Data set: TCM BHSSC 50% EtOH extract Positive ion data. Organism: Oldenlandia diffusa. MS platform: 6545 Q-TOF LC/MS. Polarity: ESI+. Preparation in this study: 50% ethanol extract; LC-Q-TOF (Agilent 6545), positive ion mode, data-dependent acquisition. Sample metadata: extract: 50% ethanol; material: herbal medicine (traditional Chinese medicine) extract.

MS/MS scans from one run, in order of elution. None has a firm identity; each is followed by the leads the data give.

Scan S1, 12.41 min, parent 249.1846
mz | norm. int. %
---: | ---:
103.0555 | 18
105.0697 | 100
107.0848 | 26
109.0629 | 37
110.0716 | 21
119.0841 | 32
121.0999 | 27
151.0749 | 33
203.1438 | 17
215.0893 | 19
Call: Likely formula C16H24O2 ([M+H]+, ion C16H25O2+).
Peak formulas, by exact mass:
  m/z 203.1438 C14H19O+ (C2H6O lost)
  m/z 151.0749 C9H11O2+ (C7H14 lost)
  m/z 119.0841 C9H11+
  m/z 107.0848 C8H11+
  m/z 105.0697 C8H9+

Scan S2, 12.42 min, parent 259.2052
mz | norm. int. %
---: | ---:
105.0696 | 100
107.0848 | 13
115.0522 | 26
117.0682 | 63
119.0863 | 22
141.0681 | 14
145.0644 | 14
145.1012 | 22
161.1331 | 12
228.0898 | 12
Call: Best ion formula, uncertain: C18H27O+.
Peak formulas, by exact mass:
  m/z 161.1331 C12H17+ (C6H10O lost)
  m/z 145.1012 C11H13+
  m/z 145.0644 C10H9O+
  m/z 141.0681 C11H9+
  m/z 119.0863 C9H11+
  m/z 117.0682 C9H9+
  m/z 107.0848 C8H11+
  m/z 105.0696 C8H9+

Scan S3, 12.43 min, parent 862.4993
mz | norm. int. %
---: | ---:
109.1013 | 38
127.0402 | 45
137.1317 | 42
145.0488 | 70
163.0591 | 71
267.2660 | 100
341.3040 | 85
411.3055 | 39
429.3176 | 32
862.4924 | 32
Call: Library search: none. Formula: undetermined. Small ions: 109.1013 C8H13+.

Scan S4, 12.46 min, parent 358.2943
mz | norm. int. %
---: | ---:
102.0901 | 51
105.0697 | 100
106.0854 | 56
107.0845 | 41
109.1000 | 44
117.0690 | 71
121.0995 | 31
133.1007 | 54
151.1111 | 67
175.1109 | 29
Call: Best ion formula, uncertain: C20H40NO4+.
Peak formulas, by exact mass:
  m/z 175.1109 C12H15O+
  m/z 151.1111 C10H15O+
  m/z 117.0690 C9H9+
  m/z 109.1000 C8H13+
  m/z 107.0845 C8H11+
  m/z 106.0854 C4H12NO2+
  m/z 105.0697 C8H9+
  m/z 102.0901 C5H12NO+
Chance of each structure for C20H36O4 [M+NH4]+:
  11-deoxy Prostaglandin F1-beta, CCCCCC(O)C=CC1CCC(O)C1CCCCCCC(=O)O: 0.18
  none of these: 0.82

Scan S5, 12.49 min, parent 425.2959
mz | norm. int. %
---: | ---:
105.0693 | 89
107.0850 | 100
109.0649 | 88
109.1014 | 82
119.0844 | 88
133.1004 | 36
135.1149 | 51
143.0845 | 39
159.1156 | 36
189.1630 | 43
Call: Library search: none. Formula: undetermined. Small ions: 109.1014 C8H13+, 107.0850 C8H11+, 105.0693 C8H9+.

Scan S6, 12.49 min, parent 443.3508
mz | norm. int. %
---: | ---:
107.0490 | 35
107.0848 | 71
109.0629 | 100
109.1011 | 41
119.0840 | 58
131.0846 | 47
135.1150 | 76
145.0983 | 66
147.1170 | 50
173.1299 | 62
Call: Best ion formula, uncertain: C29H47O3+.
Peak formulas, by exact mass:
  m/z 147.1170 C11H15+
  m/z 135.1150 C10H15+
  m/z 131.0846 C10H11+
  m/z 119.0840 C9H11+
  m/z 109.1011 C8H13+
  m/z 107.0848 C8H11+
  m/z 107.0490 C7H7O+

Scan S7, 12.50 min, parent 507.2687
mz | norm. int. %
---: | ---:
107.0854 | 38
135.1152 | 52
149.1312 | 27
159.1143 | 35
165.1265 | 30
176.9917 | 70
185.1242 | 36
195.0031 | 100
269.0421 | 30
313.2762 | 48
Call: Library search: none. Formula candidates: C24H40N2NaO8+ (score 0.09, explains 92%). Small ions: 107.0854 C8H11+.

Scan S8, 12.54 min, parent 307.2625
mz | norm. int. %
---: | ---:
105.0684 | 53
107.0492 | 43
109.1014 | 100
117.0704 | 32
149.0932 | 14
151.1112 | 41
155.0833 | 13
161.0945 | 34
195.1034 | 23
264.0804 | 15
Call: Likely formula C20H34O2 ([M+H]+, ion C20H35O2+).
Peak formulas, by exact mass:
  m/z 161.0945 C11H13O+
  m/z 151.1112 C10H15O+
  m/z 117.0704 C9H9+
  m/z 109.1014 C8H13+
  m/z 107.0492 C7H7O+
  m/z 105.0684 C8H9+

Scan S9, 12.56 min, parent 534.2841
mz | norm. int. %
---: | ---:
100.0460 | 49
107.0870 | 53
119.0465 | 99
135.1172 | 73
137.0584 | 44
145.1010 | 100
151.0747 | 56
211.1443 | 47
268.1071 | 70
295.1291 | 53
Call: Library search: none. Formula: undetermined. Small ions: 145.1010 C11H13+, 135.1172 C10H15+.

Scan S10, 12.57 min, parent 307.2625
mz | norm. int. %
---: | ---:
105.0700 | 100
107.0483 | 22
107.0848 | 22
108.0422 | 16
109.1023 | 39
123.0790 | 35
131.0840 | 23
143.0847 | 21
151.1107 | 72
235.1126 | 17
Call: Likely formula C20H34O2 ([M+H]+, ion C20H35O2+).
Peak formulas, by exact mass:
  m/z 151.1107 C10H15O+
  m/z 143.0847 C11H11+
  m/z 131.0840 C10H11+
  m/z 123.0790 C8H11O+
  m/z 107.0848 C8H11+
  m/z 107.0483 C7H7O+
  m/z 105.0700 C8H9+

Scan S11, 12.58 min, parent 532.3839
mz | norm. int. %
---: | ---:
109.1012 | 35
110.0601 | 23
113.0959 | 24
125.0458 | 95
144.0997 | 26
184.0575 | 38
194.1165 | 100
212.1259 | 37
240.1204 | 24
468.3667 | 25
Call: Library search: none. Formula: undetermined. Mass differences fit CH2O2 + H2O to 468.3667. Small ions: 109.1012 C8H13+.

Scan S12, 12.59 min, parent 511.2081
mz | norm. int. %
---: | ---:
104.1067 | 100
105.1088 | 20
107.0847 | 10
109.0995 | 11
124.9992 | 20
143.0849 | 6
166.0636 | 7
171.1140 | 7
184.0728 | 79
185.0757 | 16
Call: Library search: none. Formula: undetermined. Small ions: 143.0849 C11H11+, 104.1067 C5H14NO+. Commonly read as 104.1067 (choline), though other structures fit.

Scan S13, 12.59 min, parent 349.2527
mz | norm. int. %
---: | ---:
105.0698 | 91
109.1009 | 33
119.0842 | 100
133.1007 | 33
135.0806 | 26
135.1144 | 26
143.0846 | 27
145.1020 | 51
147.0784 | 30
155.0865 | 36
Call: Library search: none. Formula candidates: C25H33O+ (score 0.67, explains 73%). Assuming C25H33O+: peaks explained: 145.1020 C11H13+, 143.0846 C11H11+, 135.0806 C9H11O+, 119.0842 C9H11+, 109.1009 C8H13+, 105.0698 C8H9+.

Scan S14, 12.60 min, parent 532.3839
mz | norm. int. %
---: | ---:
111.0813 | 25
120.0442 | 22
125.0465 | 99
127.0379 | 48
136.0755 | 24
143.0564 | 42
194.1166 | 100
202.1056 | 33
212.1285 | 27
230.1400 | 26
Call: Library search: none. Formula: undetermined. Small ions: 111.0813 C7H11O+.

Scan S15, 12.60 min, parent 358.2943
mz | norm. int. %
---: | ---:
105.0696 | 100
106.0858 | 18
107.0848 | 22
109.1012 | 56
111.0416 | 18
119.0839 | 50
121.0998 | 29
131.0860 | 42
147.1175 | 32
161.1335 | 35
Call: Best ion formula, uncertain: C20H40NO4+.
Peak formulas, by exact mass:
  m/z 147.1175 C11H15+
  m/z 131.0860 C10H11+
  m/z 119.0839 C9H11+
  m/z 109.1012 C8H13+
  m/z 107.0848 C8H11+
  m/z 106.0858 C4H12NO2+
  m/z 105.0696 C8H9+

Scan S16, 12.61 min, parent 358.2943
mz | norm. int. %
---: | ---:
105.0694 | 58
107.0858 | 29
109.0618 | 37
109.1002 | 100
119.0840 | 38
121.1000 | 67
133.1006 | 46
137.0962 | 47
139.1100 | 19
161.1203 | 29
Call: Best ion formula, uncertain: C20H40NO4+.
Peak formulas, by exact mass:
  m/z 139.1100 C9H15O+
  m/z 137.0962 C9H13O+
  m/z 119.0840 C9H11+
  m/z 109.1002 C8H13+
  m/z 107.0858 C8H11+
  m/z 105.0694 C8H9+

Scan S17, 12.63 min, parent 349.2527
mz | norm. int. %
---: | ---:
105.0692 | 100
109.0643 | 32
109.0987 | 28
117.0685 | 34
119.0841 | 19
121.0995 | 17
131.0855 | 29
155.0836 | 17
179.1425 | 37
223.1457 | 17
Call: Best ion formula, uncertain: C25H33O+.
Peak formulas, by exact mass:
  m/z 223.1457 C17H19+
  m/z 179.1425 C12H19O+
  m/z 155.0836 C12H11+
  m/z 131.0855 C10H11+
  m/z 119.0841 C9H11+
  m/z 117.0685 C9H9+
  m/z 109.0643 C7H9O+
  m/z 105.0692 C8H9+

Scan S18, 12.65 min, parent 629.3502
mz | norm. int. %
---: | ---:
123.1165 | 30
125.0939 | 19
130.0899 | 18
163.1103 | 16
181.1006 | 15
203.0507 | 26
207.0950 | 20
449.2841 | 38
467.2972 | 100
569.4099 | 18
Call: Best ion formula, uncertain: C30H54NaO12+.
Peak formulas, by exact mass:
  m/z 467.2972 C24H44NaO7+
  m/z 449.2841 C24H42NaO6+
  m/z 203.0507 C6H12NaO6+
  m/z 181.1006 C14H13+
  m/z 163.1103 C11H15O+
  m/z 125.0939 C6H14NaO+
  m/z 123.1165 C9H15+
Chance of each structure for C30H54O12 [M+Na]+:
  CCCCCCCCC=CCCCCCCCC(=O)OCC1OC(CO)(OC2OC(CO)C(O)C(O)C2O)C(O)C1O: 0.17
  CCCCCCCCC=CCCCCCCCC(=O)OCC1OC(OC2OC(CO)C(O)C(O)C2O)C(O)C(O)C1O: 0.11
  CCCCCCCCC=CCCCCCCCC(=O)OCC1(OC2OC(CO)C(O)C(O)C2O)OC(CO)C(O)C1O: 0.05
  CCCCCCCCC=CCCCCCCCC(=O)OC1C(O)C(CO)OC1(CO)OC1OC(CO)C(O)C(O)C1O: 0.04
  none of these: 0.63

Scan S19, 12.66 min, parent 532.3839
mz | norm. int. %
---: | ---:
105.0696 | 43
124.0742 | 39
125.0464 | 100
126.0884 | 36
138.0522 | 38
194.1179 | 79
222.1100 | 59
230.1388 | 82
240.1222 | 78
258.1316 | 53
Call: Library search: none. Formula: undetermined. Small ions: 105.0696 C8H9+.

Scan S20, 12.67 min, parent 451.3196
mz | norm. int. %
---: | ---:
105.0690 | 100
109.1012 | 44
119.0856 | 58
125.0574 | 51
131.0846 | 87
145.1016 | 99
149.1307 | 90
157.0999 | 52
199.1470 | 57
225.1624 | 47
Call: Best ion formula, uncertain: C30H43O3+.
Peak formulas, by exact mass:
  m/z 225.1624 C17H21+
  m/z 199.1470 C15H19+
  m/z 157.0999 C12H13+
  m/z 149.1307 C11H17+
  m/z 145.1016 C11H13+
  m/z 131.0846 C10H11+
  m/z 119.0856 C9H11+
  m/z 109.1012 C8H13+
  m/z 105.0690 C8H9+

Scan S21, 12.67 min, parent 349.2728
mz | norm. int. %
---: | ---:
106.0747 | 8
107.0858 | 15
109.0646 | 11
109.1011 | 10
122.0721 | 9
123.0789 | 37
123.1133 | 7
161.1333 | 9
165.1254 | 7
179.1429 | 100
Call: Best ion formula, uncertain: C22H37O3+.
Peak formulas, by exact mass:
  m/z 179.1429 C12H19O+
  m/z 165.1254 C11H17O+
  m/z 161.1333 C12H17+
  m/z 123.0789 C8H11O+
  m/z 109.1011 C8H13+
  m/z 109.0646 C7H9O+
  m/z 107.0858 C8H11+
Chance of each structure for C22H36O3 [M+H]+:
  12,15-Epoxy-13,14-dimethyleicosa-10,12,14-trienoic acid, CCCCCc1oc(C=CCCCCCCCCC(=O)O)c(C)c1C: 0.21
  C=CCC1(C(C)C)CCC(C)(C(O)CC(=O)C(C)=CCCC(=C)C)O1: 0.03
  none of these: 0.76

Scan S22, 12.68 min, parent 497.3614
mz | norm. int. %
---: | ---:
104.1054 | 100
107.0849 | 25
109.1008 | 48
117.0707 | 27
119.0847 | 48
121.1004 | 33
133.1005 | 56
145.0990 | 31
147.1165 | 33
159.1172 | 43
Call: Best ion formula, uncertain: C32H49O4+.
Peak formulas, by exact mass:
  m/z 159.1172 C12H15+
  m/z 147.1165 C11H15+
  m/z 119.0847 C9H11+
  m/z 117.0707 C9H9+
  m/z 109.1008 C8H13+
  m/z 107.0849 C8H11+

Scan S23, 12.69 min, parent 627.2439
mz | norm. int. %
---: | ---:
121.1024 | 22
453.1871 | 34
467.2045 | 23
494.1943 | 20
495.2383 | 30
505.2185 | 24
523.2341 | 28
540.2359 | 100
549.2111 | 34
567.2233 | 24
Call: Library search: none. Formula: undetermined. Mass differences fit C2H4O2 to 567.2233.

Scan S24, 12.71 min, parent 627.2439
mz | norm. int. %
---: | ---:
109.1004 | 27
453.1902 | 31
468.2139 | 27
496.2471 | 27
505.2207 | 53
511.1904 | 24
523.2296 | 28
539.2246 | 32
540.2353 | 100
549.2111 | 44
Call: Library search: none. Formula: undetermined.

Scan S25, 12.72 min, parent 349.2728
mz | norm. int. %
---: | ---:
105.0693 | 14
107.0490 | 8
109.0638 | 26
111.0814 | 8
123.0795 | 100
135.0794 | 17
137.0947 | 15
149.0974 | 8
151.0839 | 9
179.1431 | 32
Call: Likely formula C22H36O3 ([M+H]+, ion C22H37O3+).
Peak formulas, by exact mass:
  m/z 179.1431 C12H19O+
  m/z 137.0947 C9H13O+
  m/z 135.0794 C9H11O+
  m/z 123.0795 C8H11O+
  m/z 111.0814 C7H11O+
  m/z 109.0638 C7H9O+
  m/z 107.0490 C7H7O+
  m/z 105.0693 C8H9+
Chance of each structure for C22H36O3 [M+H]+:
  12,15-Epoxy-13,14-dimethyleicosa-10,12,14-trienoic acid, CCCCCc1oc(C=CCCCCCCCCC(=O)O)c(C)c1C: 0.20
  none of these: 0.80

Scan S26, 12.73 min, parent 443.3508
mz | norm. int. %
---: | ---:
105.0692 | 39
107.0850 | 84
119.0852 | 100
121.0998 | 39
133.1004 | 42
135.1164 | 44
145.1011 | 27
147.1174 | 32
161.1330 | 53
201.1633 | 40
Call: Best ion formula, uncertain: C29H47O3+.
Peak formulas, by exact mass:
  m/z 201.1633 C15H21+
  m/z 161.1330 C12H17+
  m/z 147.1174 C11H15+
  m/z 145.1011 C11H13+
  m/z 135.1164 C10H15+
  m/z 119.0852 C9H11+
  m/z 107.0850 C8H11+
  m/z 105.0692 C8H9+

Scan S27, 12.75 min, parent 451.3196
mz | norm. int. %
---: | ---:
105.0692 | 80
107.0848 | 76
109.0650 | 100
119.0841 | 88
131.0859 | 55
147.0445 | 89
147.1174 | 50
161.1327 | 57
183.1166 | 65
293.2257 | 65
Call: Best ion formula, uncertain: C30H43O3+.
Peak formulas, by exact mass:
  m/z 293.2257 C22H29+
  m/z 183.1166 C14H15+
  m/z 161.1327 C12H17+
  m/z 147.1174 C11H15+
  m/z 147.0445 C9H7O2+
  m/z 131.0859 C10H11+
  m/z 119.0841 C9H11+
  m/z 109.0650 C7H9O+
  m/z 107.0848 C8H11+
  m/z 105.0692 C8H9+

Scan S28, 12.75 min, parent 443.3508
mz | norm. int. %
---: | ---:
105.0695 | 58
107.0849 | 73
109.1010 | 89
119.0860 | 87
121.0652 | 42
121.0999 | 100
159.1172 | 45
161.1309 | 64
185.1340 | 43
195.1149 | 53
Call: Best ion formula, uncertain: C29H47O3+.
Peak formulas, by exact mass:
  m/z 195.1149 C15H15+
  m/z 161.1309 C12H17+
  m/z 159.1172 C12H15+
  m/z 121.0652 C8H9O+
  m/z 119.0860 C9H11+
  m/z 109.1010 C8H13+
  m/z 107.0849 C8H11+
  m/z 105.0695 C8H9+
Chance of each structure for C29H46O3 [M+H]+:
  4beta-methylzymosterol-4alpha-carboxylate, CC(C)=CCCC(C)C1CCC2C3=C(CCC21C)C1(C)CCC(O)C(C)(C(=O)O)C1CC3: 0.14
  none of these: 0.86

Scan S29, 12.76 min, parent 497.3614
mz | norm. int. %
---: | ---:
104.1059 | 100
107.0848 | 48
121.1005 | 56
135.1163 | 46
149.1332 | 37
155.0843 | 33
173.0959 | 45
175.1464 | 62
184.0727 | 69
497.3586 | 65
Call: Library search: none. Formula: undetermined. Small ions: 149.1332 C11H17+, 135.1163 C10H15+, 104.1059 C5H14NO+. Commonly read as 104.1059 (choline), though other structures fit.

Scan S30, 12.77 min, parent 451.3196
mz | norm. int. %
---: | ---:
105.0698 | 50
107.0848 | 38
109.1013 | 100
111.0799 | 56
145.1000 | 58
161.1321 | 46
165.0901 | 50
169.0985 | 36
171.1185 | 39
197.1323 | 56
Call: Best ion formula, uncertain: C30H43O3+. A better scan would help confirm this.
Peak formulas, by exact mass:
  m/z 197.1323 C15H17+
  m/z 165.0901 C10H13O2+
  m/z 161.1321 C12H17+
  m/z 145.1000 C11H13+
  m/z 111.0799 C7H11O+
  m/z 109.1013 C8H13+
  m/z 107.0848 C8H11+
  m/z 105.0698 C8H9+

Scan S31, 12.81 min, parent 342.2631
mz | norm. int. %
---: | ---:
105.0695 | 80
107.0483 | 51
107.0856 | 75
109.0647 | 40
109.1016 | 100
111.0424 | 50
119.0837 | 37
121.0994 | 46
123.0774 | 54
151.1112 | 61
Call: Best ion formula, uncertain: C19H36NO4+.
Peak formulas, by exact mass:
  m/z 151.1112 C10H15O+
  m/z 119.0837 C9H11+
  m/z 111.0424 C6H7O2+
  m/z 109.1016 C8H13+
  m/z 109.0647 C7H9O+
  m/z 107.0856 C8H11+
  m/z 107.0483 C7H7O+
  m/z 105.0695 C8H9+

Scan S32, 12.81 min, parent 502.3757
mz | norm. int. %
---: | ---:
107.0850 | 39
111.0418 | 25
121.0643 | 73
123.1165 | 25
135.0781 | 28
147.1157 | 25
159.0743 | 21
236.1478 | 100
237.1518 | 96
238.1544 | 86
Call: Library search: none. Formula: undetermined. Small ions: 123.1165 C9H15+, 107.0850 C8H11+.

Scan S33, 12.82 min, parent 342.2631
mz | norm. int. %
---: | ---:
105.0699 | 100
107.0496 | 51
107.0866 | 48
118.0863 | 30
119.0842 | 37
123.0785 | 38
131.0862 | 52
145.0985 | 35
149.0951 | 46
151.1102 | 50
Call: Best ion formula, uncertain: C19H36NO4+.
Peak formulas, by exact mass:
  m/z 151.1102 C10H15O+
  m/z 149.0951 C10H13O+
  m/z 131.0862 C10H11+
  m/z 119.0842 C9H11+
  m/z 118.0863 C5H12NO2+
  m/z 107.0866 C8H11+
  m/z 107.0496 C7H7O+
  m/z 105.0699 C8H9+

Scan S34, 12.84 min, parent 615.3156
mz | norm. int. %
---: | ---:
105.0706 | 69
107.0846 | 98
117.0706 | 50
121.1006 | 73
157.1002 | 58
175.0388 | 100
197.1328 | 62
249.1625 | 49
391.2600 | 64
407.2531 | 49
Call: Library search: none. Formula: undetermined. Small ions: 117.0706 C9H9+, 105.0706 C8H9+.
